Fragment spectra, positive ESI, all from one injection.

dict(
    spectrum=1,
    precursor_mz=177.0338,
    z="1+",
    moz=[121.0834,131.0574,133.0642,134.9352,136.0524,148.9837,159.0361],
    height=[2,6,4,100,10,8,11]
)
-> Reads as inorganic or metal-containing ion. This scan alone may not settle the call. Retention 160 s. Collision energy 35.

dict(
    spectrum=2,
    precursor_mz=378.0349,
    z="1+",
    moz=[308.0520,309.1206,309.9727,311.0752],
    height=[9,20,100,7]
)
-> Reads as inorganic or metal-containing ion. Retention 154 s. Collision energy 35.

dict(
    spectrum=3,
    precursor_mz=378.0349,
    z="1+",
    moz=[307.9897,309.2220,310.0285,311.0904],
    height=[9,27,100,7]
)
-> Reads as inorganic or metal-containing ion. This scan alone may not settle the call. Retention 155 s. Collision energy 35.

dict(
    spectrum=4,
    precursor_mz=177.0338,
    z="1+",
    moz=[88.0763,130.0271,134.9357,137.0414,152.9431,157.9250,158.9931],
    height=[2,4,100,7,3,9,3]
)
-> Reads as inorganic or metal-containing ion. This scan alone may not settle the call. Retention 156 s. Collision energy 35.

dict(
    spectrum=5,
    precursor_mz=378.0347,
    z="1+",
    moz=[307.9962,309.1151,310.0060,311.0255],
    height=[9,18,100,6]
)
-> Reads as inorganic or metal-containing ion. This scan alone may not settle the call. Retention 159 s. Collision energy 35.

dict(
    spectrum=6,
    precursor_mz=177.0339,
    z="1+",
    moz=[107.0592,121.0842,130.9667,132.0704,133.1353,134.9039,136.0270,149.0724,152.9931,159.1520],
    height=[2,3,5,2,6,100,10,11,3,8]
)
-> Reads as inorganic or metal-containing ion. This scan alone may not settle the call. Retention 151 s. Collision energy 35.

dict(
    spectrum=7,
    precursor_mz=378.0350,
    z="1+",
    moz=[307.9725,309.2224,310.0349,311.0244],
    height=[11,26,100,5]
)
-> Reads as inorganic or metal-containing ion. This scan alone may not settle the call. Retention 150 s. Collision energy 35.

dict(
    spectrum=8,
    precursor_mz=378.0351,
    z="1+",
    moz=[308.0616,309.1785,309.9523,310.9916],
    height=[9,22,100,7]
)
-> Reads as inorganic or metal-containing ion. This scan alone may not settle the call. Retention 152 s. Collision energy 35.

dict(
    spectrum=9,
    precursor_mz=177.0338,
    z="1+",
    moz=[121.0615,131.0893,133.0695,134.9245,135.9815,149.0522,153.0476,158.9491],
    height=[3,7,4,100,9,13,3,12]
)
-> Reads as inorganic or metal-containing ion. This scan alone may not settle the call. Retention 158 s. Collision energy 35.

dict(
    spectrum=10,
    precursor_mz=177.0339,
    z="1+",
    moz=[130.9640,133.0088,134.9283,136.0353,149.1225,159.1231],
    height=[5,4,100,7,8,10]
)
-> Reads as inorganic or metal-containing ion. This scan alone may not settle the call. Retention 149 s. Collision energy 35.

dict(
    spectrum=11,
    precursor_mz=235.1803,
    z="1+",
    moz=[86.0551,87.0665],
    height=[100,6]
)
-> Tentative composition C14H23N2O+. This scan alone may not settle the call. Some main peaks are unassigned, so the spectrum may be mixed. Retention 158 s. Collision energy 35.

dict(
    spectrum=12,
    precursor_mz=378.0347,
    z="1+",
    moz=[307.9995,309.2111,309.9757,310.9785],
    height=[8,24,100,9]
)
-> Reads as inorganic or metal-containing ion. Retention 157 s. Collision energy 35.

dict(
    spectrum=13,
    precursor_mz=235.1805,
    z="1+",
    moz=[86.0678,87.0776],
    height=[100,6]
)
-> Tentative composition C14H23N2O+. Some main peaks are unassigned, so the spectrum may be mixed. Retention 149 s. Collision energy 35.

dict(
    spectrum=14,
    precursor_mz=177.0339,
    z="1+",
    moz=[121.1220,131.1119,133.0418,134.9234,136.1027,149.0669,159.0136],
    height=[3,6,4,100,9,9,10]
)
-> Reads as inorganic or metal-containing ion. This scan alone may not settle the call. Retention 153 s. Collision energy 35.

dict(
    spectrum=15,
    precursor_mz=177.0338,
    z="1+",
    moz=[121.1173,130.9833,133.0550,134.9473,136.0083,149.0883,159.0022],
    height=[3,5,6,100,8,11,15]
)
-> Reads as inorganic or metal-containing ion. This scan alone may not settle the call. Retention 154 s. Collision energy 35.

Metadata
Listed for the study as a whole: Jatropha curcas, blank sample
Acquired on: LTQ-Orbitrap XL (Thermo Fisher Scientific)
Sample: tissue: fruit; dev stage: stage 4; isolate: KDRI2022_SE15_JC0004; organism: Jatropha curcas
Project: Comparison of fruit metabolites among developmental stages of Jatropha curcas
